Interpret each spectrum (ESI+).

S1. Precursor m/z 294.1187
57.0346   5 = C3H5O+
73.0658   32 = C4H9O+
89.0241   7 = C3H5O3+
90.0558   11
101.0604   9 = C5H9O2+
115.0394   6 = C5H7O3+
117.0550   65 = C5H9O3+
127.0759   24 = C7H11O2+
136.0761   5
143.0706   100
144.0746   7
145.0498   13 = C6H9O4+
155.0703   9 = C8H11O3+
159.0652   12 = C7H11O4+
189.0760   18 = C8H13O5+
202.1078   7 = C9H16NO4+ loss of C2H4O4
220.1176   6 = C9H18NO5+ loss of C2H2O3
237.0759   9
241.0706   5 = C11H13O6+ loss of 2 H2O + NH3
254.1023   33
259.0835   10 = C11H15O7+ loss of H2O + NH3
261.1357   7
Result: Ion C11H20NO8+, likely [M+NH4]+ of C11H16O8; structure open. (p = 0.73). Observed at 153 s.

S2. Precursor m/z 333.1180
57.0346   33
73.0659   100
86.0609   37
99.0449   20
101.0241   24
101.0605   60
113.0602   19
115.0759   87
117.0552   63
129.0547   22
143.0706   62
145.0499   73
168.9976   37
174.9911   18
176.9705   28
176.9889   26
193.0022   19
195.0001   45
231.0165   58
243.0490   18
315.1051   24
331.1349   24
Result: Small ions: 117.0552 C5H9O3+, 101.0605 C5H9O2+, 101.0241 C4H5O3+, 99.0449 C5H7O2+, 86.0609 C4H8NO+, 73.0659 C4H9O+, 57.0346 C3H5O+. No confident formula. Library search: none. Observed at 159 s.

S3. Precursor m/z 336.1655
73.0658   63 = C4H9O+
79.0222   32
86.0609   22
101.0241   24 = C4H5O3+
101.0605   40 = C5H9O2+
115.0759   66 = C6H11O2+
117.0551   100 = C5H9O3+
129.0552   64 = C6H9O3+
143.0706   48
145.0499   86 = C6H9O4+
150.9516   36
168.9975   35 = C3H5O8+
176.9700   48
178.9464   57
185.0813   30 = C9H13O4+
187.0606   58 = C8H11O5+
196.9570   47
201.1126   26 = C10H17O4+
230.9807   34
231.0163   62
276.1448   26 = C12H22NO6+ loss of C2H4O2
308.0914   44
Result: Best ion formula, uncertain: C14H26NO8+. (p = 0.72). Observed at 160 s.

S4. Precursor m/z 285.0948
56.9659   3
73.0658   23 = C4H9O+
81.0344   4 = C5H5O+
84.9607   3
85.0292   3 = C4H5O2+
101.0604   6 = C5H9O2+
113.0602   6 = C6H9O2+
117.0551   7 = C5H9O3+
123.0446   8 = C7H7O2+
134.9792   7
135.0315   3
143.0018   4
143.0706   17
152.9894   7
161.0124   5
169.0477   4 = C6H10NaO4+
173.0479   3
191.0600   4
233.0338   3
251.0436   3
283.0788   4
285.0948   100 = C11H18NaO7+ precursor
Result: Ion C11H18NaO7+, likely [M+Na]+ of C11H18O7; structure open. This ion alone may not settle the call. (p = 0.81). Observed at 160 s.

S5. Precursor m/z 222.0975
62.0196   26
69.0710   19 = C5H9+
73.0658   17 = C4H9O+
87.0449   37 = C4H7O2+
101.0241   13 = C4H5O3+
105.0376   25
105.0553   14 = C4H9O3+
109.0289   12 = C6H5O2+
117.0552   15 = C5H9O3+
121.0289   24 = C7H5O2+
123.0445   100 = C7H7O2+ loss of CH9NO4
134.9790   16
139.0758   23
145.0495   12 = C6H9O4+ loss of C2H7NO2
148.9721   16
152.9895   19
180.1023   13
181.0863   17
187.0605   44 = C8H11O5+ loss of H2O + NH3
200.9727   12
205.1592   33
220.1797   22
Result: Best ion formula, uncertain: C8H16NO6+. (p = 0.69). Observed at 160 s.

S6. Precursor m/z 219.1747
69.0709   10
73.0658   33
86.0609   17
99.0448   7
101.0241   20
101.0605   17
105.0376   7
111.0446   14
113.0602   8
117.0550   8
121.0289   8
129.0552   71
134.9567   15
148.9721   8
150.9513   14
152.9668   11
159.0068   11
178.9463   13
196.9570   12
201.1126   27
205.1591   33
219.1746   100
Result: Best ion formula, uncertain: C15H23O+. This scan alone may not settle the call. Some main peaks are unassigned, so the spectrum may be mixed. Observed at 160 s.

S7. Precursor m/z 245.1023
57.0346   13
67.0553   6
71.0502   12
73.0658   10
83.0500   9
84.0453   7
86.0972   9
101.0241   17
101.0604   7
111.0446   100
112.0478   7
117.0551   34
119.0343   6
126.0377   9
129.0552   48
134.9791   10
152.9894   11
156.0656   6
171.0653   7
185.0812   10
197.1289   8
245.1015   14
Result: Ranked ion formulas (unconfirmed): C11H17O6+ (69% of fragment height). If right, neutral C11H16O6, [M+H]+. Assuming C11H17O6+: fragment formulas: 185.0812 C9H13O4+, 171.0653 C8H11O4+, 129.0552 C6H9O3+, 119.0343 C4H7O4+, 117.0551 C5H9O3+, 111.0446 C6H7O2+, 101.0604 C5H9O2+, 101.0241 C4H5O3+, 83.0500 C5H7O+, 73.0658 C4H9O+, 71.0502 C4H7O+, 67.0553 C5H7+, 57.0346 C3H5O+. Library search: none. Observed at 161 s.

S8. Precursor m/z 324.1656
73.0658   100 = C4H9O+
79.0222   80
84.9605   45
101.0605   79 = C5H9O2+
103.0397   27 = C4H7O3+
107.0498   36 = C7H7O+
113.0603   30 = C6H9O2+
115.0394   39 = C5H7O3+
117.0551   63 = C5H9O3+
143.0707   94
145.0499   47 = C6H9O4+
155.0703   37 = C8H11O3+
172.9763   35
189.0761   43 = C8H13O5+
190.9866   55
191.0589   34 = C10H9NO3+•
197.0812   48 = C10H13O4+
199.0604   43
217.0711   32
271.1177   92 = C13H19O6+ loss of 2 H2O + NH3
289.0920   31
289.1281   40 = C13H21O7+ loss of H2O + NH3
Result: Best ion formula, uncertain: C13H26NO8+. This scan alone may not settle the call. (p = 0.82). Observed at 161 s.

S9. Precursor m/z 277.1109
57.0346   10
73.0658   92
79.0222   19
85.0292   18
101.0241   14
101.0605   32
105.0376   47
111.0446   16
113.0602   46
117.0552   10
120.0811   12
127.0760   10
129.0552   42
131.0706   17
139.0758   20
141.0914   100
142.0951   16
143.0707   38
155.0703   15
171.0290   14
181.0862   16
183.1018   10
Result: Ranked ion formulas (unconfirmed): C12H21O5S+ (93% of fragment height). If right, neutral C12H20O5S, [M+H]+. Assuming C12H21O5S+: fragments: 183.1018 C10H15O3+, 181.0862 C10H13O3+, 171.0290 C7H7O5+, 155.0703 C8H11O3+, 141.0914 C8H13O2+, 139.0758 C8H11O2+, 131.0706 C6H11O3+, 129.0552 C6H9O3+, 127.0760 C7H11O2+, 117.0552 C5H9O3+, 113.0602 C6H9O2+, 111.0446 C6H7O2+, 105.0376 C4H9OS+, 101.0605 C5H9O2+, 101.0241 C4H5O3+, 85.0292 C4H5O2+, 79.0222 C2H7OS+, 73.0658 C4H9O+, 57.0346 C3H5O+. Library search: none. Observed at 162 s.

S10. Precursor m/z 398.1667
57.0347   11 = C3H5O+
73.0659   28 = C4H9O+
79.0222   12
85.0294   9 = C4H5O2+
101.0242   7 = C4H5O3+
101.0606   21 = C5H9O2+
107.0497   13 = C7H7O+
115.0758   8 = C6H11O2+
117.0551   100 = C5H9O3+
129.0553   11 = C6H9O3+
143.0708   27
145.0500   32 = C6H9O4+
159.0657   10 = C7H11O4+
173.0811   15 = C8H13O4+
187.0608   10 = C8H11O5+
229.0711   19
245.0648   7
253.0913   11 = C9H17O8+
273.0593   9
279.0704   7 = C10H15O9+
297.0817   18 = C10H17O10+
345.1185   12 = C15H21O9+ loss of 2 H2O + NH3
Result: Best ion formula, uncertain: C15H28NO11+. (p = 0.75). Observed at 162 s.

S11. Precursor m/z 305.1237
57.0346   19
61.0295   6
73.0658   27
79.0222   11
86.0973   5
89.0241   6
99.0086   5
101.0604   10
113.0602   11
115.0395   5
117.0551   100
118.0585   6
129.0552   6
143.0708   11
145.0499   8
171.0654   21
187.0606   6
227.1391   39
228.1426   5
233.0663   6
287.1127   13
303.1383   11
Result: Small ions: 117.0551 C5H9O3+, 115.0395 C5H7O3+, 89.0241 C3H5O3+, 73.0658 C4H9O+, 61.0295 C2H5O2+, 57.0346 C3H5O+. No confident formula. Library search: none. Observed at 162 s.

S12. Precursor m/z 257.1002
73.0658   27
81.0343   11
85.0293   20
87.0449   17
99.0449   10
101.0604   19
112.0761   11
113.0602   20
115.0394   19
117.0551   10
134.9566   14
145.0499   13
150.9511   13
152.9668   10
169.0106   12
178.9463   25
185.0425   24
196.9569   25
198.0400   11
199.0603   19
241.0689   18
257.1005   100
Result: Small ions: 117.0551 C5H9O3+, 115.0394 C5H7O3+, 99.0449 C5H7O2+, 87.0449 C4H7O2+, 85.0293 C4H5O2+, 81.0343 C5H5O+, 73.0658 C4H9O+. No confident formula. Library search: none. Observed at 162 s.

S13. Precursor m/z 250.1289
57.0347   7 = C3H5O+
71.0502   8 = C4H7O+
73.0658   60 = C4H9O+
79.0221   9
87.0449   16 = C4H7O2+
101.0605   82 = C5H9O2+
107.0497   7 = C7H7O+
115.0394   29 = C5H7O3+
117.0550   46 = C5H9O3+
121.0288   39 = C7H5O2+
129.0551   9 = C6H9O3+
131.0708   13 = C6H11O3+
140.1074   9
143.0342   39
143.0706   20
145.0498   14 = C6H9O4+
151.0391   12 = C8H7O3+ loss of C2H13NO3
155.0708   7 = C8H11O3+ loss of C2H9NO3
173.0812   14 = C8H13O4+ loss of C2H7NO2
197.0812   10 = C10H13O4+ loss of 2 H2O + NH3
215.0916   100 = C10H15O5+ loss of H2O + NH3
216.0952   13
Result: Ion C10H20NO6+, likely [M+NH4]+ of C10H16O6; structure open. (p = 0.77). Observed at 163 s.

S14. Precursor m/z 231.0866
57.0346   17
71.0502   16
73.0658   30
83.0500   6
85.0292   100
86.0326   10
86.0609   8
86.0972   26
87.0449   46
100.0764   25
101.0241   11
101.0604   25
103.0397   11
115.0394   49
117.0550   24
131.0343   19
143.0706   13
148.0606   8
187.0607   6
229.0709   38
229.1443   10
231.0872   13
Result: Neutral losses: C6H10O4 to 85.0292. Small ions: 117.0550 C5H9O3+, 115.0394 C5H7O3+, 103.0397 C4H7O3+, 101.0604 C5H9O2+, 101.0241 C4H5O3+, 100.0764 C5H10NO+, 87.0449 C4H7O2+, 86.0609 C4H8NO+, 85.0292 C4H5O2+, 83.0500 C5H7O+, 73.0658 C4H9O+, 71.0502 C4H7O+, 57.0346 C3H5O+. No confident formula. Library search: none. Observed at 163 s.

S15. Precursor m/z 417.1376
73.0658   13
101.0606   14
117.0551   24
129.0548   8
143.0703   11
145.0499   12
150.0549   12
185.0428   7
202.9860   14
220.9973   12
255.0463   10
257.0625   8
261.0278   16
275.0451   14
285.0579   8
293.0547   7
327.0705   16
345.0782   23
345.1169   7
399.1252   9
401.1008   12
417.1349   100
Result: Small ions: 117.0551 C5H9O3+, 101.0606 C5H9O2+, 73.0658 C4H9O+. No confident formula. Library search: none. Observed at 163 s.

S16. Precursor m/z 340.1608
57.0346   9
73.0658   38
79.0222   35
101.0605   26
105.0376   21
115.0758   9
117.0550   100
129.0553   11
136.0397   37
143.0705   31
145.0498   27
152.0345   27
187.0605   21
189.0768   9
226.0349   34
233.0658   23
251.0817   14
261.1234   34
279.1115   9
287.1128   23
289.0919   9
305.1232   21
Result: Small ions: 117.0550 C5H9O3+, 101.0605 C5H9O2+, 73.0658 C4H9O+, 57.0346 C3H5O+. No confident formula. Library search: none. Observed at 163 s.

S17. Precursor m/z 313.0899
73.0658   33 = C4H9O+
101.0605   13 = C5H9O2+
111.0446   8 = C6H7O2+
115.0760   9 = C6H11O2+
117.0550   12 = C5H9O3+
129.0551   7 = C6H9O3+
143.0707   100
144.0740   11
145.0499   6 = C6H9O4+
171.0653   6 = C8H11O4+
181.0861   6 = C10H13O3+
183.0633   5 = C7H12NaO4+
185.0427   9 = C6H10NaO5+
189.0762   17 = C8H13O5+
213.0241   5
224.0897   7
225.0728   6 = C9H14NaO5+ loss of C3H4O3
241.0695   11 = C9H14NaO6+ loss of C3H4O2
242.9954   7
243.0490   6 = C8H12NaO7+ loss of C4H6O
259.0819   9 = C11H15O7+ loss of CH3NaO
313.0896   65 = C12H18NaO8+ precursor
Result: Best ion formula, uncertain: C12H18NaO8+. This ion alone may not settle the call. (p = 0.54). Observed at 165 s.

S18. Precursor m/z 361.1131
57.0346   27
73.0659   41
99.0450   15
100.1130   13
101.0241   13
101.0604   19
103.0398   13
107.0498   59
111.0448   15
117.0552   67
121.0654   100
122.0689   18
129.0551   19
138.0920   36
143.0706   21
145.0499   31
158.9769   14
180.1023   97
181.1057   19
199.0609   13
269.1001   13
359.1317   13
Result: Neutral losses: C6H10O5 to 199.0609. Small ions: 117.0552 C5H9O3+, 111.0448 C6H7O2+, 103.0398 C4H7O3+, 101.0241 C4H5O3+, 100.1130 C6H14N+, 99.0450 C5H7O2+, 73.0659 C4H9O+, 57.0346 C3H5O+. Ranked ion formulas (unconfirmed): C16H17N4O6+ (97% of fragment height). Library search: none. Observed at 165 s.

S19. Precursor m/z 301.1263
62.0197   7
73.0658   12 = C4H9O+
98.9762   12
101.0605   6 = C5H9O2+
116.9864   14
117.0550   5 = C5H9O3+
134.9971   8
135.0810   10 = C9H11O+
145.0499   4 = C6H9O4+
145.0862   5 = C7H13O3+
157.0110   11 = C4H6NaO5+
158.9746   5
176.9704   6
185.0430   7 = C6H10NaO5+
191.0710   6 = C11H11O3+
193.0479   6
202.9858   6
223.9443   9
229.0686   85 = C8H14NaO6+ loss of C4H8O
230.0717   7
261.1239   7
301.1255   100 = C12H22NaO7+ precursor
Result: Ion C12H22NaO7+, likely [M+Na]+ of C12H22O7; structure open. This ion alone may not settle the call. (p = 0.77). Observed at 165 s.

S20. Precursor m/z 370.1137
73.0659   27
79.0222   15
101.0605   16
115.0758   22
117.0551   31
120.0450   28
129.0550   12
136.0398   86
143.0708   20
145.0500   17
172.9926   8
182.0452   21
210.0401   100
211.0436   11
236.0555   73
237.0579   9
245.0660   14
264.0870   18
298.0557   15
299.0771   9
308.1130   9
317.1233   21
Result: Ranked ion formulas (unconfirmed): C16H20NO9+ (85% of fragment height); C17H24NO4S2+ (91% of fragment height). Assuming C16H20NO9+: peaks explained: 308.1130 C15H18NO6+, 299.0771 C13H15O8+, 298.0557 C12H12NO8+, 264.0870 C13H14NO5+, 245.0660 C10H13O7+, 236.0555 C11H10NO5+, 210.0401 C9H8NO5+, 182.0452 C8H8NO4+, 172.9926 C2H5O9+, 145.0500 C6H9O4+, 129.0550 C6H9O3+, 117.0551 C5H9O3+, 115.0758 C6H11O2+, 101.0605 C5H9O2+, 73.0659 C4H9O+. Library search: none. Observed at 165 s.

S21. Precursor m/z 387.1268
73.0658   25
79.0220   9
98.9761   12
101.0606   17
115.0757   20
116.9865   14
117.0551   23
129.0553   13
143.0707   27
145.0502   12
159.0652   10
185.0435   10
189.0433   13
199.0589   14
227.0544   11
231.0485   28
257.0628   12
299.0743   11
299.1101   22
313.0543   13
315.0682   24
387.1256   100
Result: Small ions: 117.0551 C5H9O3+, 101.0606 C5H9O2+, 73.0658 C4H9O+. No confident formula. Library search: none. Observed at 166 s.

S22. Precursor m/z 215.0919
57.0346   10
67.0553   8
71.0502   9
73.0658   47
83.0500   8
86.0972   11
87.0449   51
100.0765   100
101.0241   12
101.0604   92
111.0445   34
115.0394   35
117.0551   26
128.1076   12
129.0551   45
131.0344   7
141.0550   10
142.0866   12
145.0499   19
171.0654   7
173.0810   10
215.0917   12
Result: Neutral losses: C2H2O to 173.0810. Small ions: 117.0551 C5H9O3+, 115.0394 C5H7O3+, 101.0604 C5H9O2+, 101.0241 C4H5O3+, 87.0449 C4H7O2+, 83.0500 C5H7O+, 73.0658 C4H9O+, 71.0502 C4H7O+, 67.0553 C5H7+, 57.0346 C3H5O+. No confident formula. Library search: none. Observed at 166 s.

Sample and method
Source: Fusarium fujikuroi
MS platform: Q Exactive
Study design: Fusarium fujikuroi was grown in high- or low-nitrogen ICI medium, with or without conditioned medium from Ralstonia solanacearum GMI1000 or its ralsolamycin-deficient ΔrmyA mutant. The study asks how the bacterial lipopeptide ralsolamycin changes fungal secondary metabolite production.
Sample: material: culture extract; medium: high-nitrogen ICI medium (60 mM NH4NO3); treatment: conditioned medium of R. solanacearum ΔrmyA mutant (no ralsolamycin)
Study: Fusarium
Keywords: Co-Culture 10% ICI 100% ICI
